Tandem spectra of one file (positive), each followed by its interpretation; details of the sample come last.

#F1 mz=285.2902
    285.2901 = 100 <precursor>
    275.1279 = 7
    241.2321 = 14
    240.2313 = 67 <C15H30NO+ (loss of C2H7N)>
    209.1636 = 6
    188.0718 = 6
    129.0535 = 7
    123.1001 = 6
    120.0996 = 8
    95.0843 = 8 <C7H11+>
Result: Tentative composition C17H37N2O+. Observed at 3.8 min.
Ranked candidates for C17H36N2O [M+H]+: N-[3-(Dimethylamino)propyl]dodecanamide, CCCCCCCCCCCC(=O)NCCCN(C)C 6% | N-[2-(dimethylamino)ethyl]tridecanamide, CCCCCCCCCCCCC(=O)NCCN(C)C 6% | something else 88%

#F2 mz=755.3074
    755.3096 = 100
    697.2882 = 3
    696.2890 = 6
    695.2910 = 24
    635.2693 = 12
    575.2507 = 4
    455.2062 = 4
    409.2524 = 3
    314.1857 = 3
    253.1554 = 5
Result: Tentative composition C34H52NaO17+. A better scan would help confirm this. Observed at 3.8 min.

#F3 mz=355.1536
    355.1541 = 100 <precursor>
    353.2315 = 5
    298.1166 = 4
    297.1136 = 29 <C18H17O4+ (loss of C3H6O)>
    285.1111 = 4 <C17H17O4+ (loss of C4H6O)>
    271.0983 = 3
    267.1022 = 4 <C17H15O3+ (loss of C4H8O2)>
    244.1028 = 3
    243.1010 = 30 <C15H15O3+>
    85.0588 = 4
Result: C21H23O5+; most likely C21H22O5 as [M+H]+. No structure assigned. Observed at 3.8 min.

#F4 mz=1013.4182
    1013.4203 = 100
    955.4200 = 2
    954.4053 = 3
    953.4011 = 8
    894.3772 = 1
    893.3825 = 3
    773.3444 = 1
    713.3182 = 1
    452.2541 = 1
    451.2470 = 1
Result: Tentative composition C46H70NaO23+. A better scan would help confirm this. Observed at 4.1 min.

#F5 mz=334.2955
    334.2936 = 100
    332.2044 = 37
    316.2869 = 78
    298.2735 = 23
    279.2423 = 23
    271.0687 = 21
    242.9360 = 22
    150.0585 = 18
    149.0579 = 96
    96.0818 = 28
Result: Tentative composition C18H40NO4+. A better scan would help confirm this. Observed at 3.8 min.

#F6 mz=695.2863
    695.2853 = 100 <precursor>
    693.3840 = 7
    636.2728 = 9
    635.2642 = 21 <C30H44NaO13+ (loss of C2H4O2)>
    575.2437 = 6
    379.2077 = 5
    367.1774 = 4 <C19H27O7+>
    365.1364 = 8
    351.2130 = 4
    253.1561 = 6
Result: Tentative composition C32H48NaO15+. A better scan would help confirm this. Observed at 3.8 min.

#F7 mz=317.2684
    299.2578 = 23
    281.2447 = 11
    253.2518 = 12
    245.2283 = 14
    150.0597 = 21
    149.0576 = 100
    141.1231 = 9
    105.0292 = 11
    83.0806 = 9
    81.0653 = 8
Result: Tentative composition C18H37O4+. A better scan would help confirm this. Much of the strong signal is not assigned to this ion. Observed at 4.3 min.

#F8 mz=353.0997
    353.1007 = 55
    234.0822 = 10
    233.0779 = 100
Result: C18H18NaO6+; most likely C18H18O6 as [M+Na]+. No structure assigned. Observed at 4.3 min.
Ranked candidates for C18H18O6 [M+Na]+: O=C(OCCOCCOC(=O)c1ccccc1O)c1ccccc1 (in silico) 22% | something else 78%

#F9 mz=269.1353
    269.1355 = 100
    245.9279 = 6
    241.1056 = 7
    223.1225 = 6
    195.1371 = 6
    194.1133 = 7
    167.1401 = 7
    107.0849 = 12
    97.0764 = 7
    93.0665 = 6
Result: Tentative composition C14H21O5+. A better scan would help confirm this. Observed at 3.8 min.

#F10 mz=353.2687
    353.2663 = 49
    351.2110 = 27
    262.2229 = 21
    261.2183 = 100 <C18H29O+ (loss of C3H8O3)>
    243.2092 = 45 <C18H27+>
    233.2270 = 20 <C17H29+>
    173.1300 = 19 <C13H17+>
    149.1288 = 29
    147.1132 = 24
    121.1001 = 18 <C9H13+>
Result: Tentative composition C21H37O4+. Observed at 4.2 min.

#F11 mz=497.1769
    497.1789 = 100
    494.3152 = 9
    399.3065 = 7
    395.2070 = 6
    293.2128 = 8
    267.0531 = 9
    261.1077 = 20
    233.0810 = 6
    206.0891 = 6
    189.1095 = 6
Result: Tentative composition C25H30NaO9+. A better scan would help confirm this. Observed at 3.9 min.

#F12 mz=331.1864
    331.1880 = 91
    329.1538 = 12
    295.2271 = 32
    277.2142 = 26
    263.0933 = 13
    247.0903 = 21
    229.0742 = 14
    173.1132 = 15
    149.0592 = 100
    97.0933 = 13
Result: Tentative composition C20H27O4+. A better scan would help confirm this. Observed at 4.1 min.

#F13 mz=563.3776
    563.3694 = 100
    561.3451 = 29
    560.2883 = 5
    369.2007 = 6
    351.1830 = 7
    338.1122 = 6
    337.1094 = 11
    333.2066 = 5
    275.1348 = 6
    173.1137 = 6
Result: Tentative composition C27H56NaO10+. This ion alone may not settle the call. Observed at 3.8 min.

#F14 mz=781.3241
    781.3215 = 100 <precursor>
    779.4626 = 6
    777.4087 = 4
    723.3074 = 5
    722.3107 = 4
    721.3008 = 21 <C34H50NaO15+ (loss of C2H4O2)>
    431.2150 = 4
    399.1470 = 3
    391.1927 = 4
    221.0574 = 4
Result: Tentative composition C36H54NaO17+. Observed at 3.9 min.

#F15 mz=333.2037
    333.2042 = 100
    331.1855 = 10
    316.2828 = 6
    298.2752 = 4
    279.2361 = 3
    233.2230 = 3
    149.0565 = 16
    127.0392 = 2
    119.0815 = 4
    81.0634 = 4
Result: Tentative composition C20H29O4+. A better scan would help confirm this. Observed at 3.8 min.

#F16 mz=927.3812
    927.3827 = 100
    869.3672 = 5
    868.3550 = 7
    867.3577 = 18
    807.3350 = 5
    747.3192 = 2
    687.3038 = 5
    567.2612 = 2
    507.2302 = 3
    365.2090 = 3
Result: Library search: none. No formula scored well. Precursor loses C2H4O2 to 867.3577, C6H12O6 to 747.3192. Observed at 4.0 min.

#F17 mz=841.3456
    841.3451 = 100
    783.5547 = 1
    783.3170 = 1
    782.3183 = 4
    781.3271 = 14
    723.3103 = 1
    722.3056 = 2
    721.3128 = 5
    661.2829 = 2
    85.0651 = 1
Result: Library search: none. No formula scored well. Precursor loses C2H4O2 to 781.3271, C6H12O6 to 661.2829. Observed at 3.9 min.

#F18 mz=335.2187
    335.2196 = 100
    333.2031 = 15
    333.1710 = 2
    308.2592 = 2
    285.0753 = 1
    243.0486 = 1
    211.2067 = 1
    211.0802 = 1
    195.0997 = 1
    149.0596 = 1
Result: Tentative composition C18H32NaO4+. A better scan would help confirm this. Observed at 4.0 min.

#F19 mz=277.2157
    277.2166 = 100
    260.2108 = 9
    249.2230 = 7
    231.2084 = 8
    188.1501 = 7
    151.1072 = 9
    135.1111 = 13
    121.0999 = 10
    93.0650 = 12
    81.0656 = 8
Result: The ion is C18H29O2+. Observed at 4.1 min.

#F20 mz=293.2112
    293.2104 = 100
    275.1969 = 7 <C18H27O2+ (loss of H2O)>
    223.1344 = 5
    177.1335 = 4
    165.1275 = 4 <C11H17O+>
    153.1241 = 3
    152.1122 = 4
    151.1094 = 26 <C10H15O+>
    133.0985 = 5
    131.0787 = 3
Result: Tentative composition C18H29O3+. Observed at 4.3 min.
Ranked candidates for C18H28O3 [M+H]+: Mueggelone, CCC=CCC1OC1C=CC1CCCCCCCC(=O)O1 8% | C=C(C)C1OOC2(OC1C(C)C)C1CC3CC(C1)CC2C3 3% | something else 89%

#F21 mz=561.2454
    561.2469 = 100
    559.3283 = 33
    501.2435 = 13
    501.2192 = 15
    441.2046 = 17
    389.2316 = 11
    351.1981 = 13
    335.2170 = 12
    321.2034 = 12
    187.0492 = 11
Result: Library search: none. No formula scored well. Precursor loses C2H4O2 to 501.2192. Observed at 4.1 min.

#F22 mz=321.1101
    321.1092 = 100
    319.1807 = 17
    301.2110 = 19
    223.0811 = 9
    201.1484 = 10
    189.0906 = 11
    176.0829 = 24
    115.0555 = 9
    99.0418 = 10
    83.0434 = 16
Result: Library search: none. No formula scored well. Observed at 4.1 min.

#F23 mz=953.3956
    953.3981 = 100 <precursor>
    951.4779 = 3
    945.6628 = 3
    894.3892 = 3
    893.3798 = 12
    690.7786 = 3
    480.1852 = 2
    369.1930 = 3 <C19H29O7+>
    263.1804 = 3 <C20H23+>
    191.0629 = 3
Result: Tentative composition C44H66NaO21+. A better scan would help confirm this. Observed at 4.1 min.

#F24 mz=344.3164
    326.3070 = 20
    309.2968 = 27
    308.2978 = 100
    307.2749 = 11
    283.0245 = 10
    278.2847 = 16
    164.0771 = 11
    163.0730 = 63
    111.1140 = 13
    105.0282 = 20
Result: Tentative composition C20H42NO3+. Observed at 4.2 min.

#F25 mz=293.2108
    293.2128 = 56 <precursor>
    276.2061 = 19
    275.2007 = 100 <C18H27O2+ (loss of H2O)>
    247.2042 = 8 <C17H27O+ (loss of CH2O2)>
    189.1104 = 10
    175.1091 = 9 <C12H15O+>
    161.1329 = 10 <C12H17+>
    149.0962 = 17 <C10H13O+>
    135.1140 = 7
    109.0975 = 8
Result: C18H29O3+; most likely C18H28O3 as [M+H]+. No structure assigned. Observed at 3.8 min.

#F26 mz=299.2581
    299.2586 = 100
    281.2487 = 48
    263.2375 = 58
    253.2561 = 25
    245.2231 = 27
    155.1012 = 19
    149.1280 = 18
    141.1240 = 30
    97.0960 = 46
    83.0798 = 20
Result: The ion is C18H35O3+. Observed at 4.3 min.

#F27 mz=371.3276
    371.3265 = 14 <precursor>
    269.2661 = 14
    268.2632 = 100 <C17H34NO+>
Result: Tentative composition C21H43N2O3+. Observed at 4.0 min.

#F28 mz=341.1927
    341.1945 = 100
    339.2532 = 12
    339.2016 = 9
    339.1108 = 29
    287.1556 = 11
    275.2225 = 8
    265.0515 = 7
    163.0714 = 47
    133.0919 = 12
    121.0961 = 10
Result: Tentative composition C16H30NaO6+. This spectrum alone may not be enough to confirm it. Observed at 4.1 min.

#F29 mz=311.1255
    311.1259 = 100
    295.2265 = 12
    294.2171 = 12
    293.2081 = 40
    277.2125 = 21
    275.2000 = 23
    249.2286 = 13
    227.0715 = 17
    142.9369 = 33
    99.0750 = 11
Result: Tentative composition C14H19N2O6+. This spectrum alone may not be enough to confirm it. Much of the strong signal is not assigned to this ion. Observed at 4.1 min.

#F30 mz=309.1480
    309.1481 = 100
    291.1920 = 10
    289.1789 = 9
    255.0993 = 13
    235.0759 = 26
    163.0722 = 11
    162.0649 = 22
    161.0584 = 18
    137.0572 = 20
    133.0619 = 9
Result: Tentative composition C20H21O3+. Observed at 3.8 min.

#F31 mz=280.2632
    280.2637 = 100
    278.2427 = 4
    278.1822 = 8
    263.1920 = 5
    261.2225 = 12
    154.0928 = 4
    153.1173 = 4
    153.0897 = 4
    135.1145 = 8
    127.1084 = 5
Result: Tentative composition C18H34NO+. A better scan would help confirm this. Observed at 3.8 min.

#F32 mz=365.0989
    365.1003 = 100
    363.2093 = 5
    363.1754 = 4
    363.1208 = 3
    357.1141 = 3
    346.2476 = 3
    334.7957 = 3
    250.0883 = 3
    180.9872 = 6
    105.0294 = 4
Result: Tentative composition C19H18NaO6+. Observed at 4.0 min.

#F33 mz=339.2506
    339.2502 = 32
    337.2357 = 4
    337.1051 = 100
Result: Tentative composition C18H36NaO4+. Much of the strong signal is not assigned to this ion. Observed at 4.2 min.

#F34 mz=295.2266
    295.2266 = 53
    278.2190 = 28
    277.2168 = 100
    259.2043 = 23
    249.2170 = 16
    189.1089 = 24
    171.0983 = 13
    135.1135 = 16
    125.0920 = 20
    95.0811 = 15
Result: The ion is C18H31O3+. A better scan would help confirm this. Observed at 4.0 min.

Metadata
Source: Homo sapiens
Mass spectrometer: maXis
Material: skin
Clinical group: healthy
Project: DrugMetabolism
MassIVE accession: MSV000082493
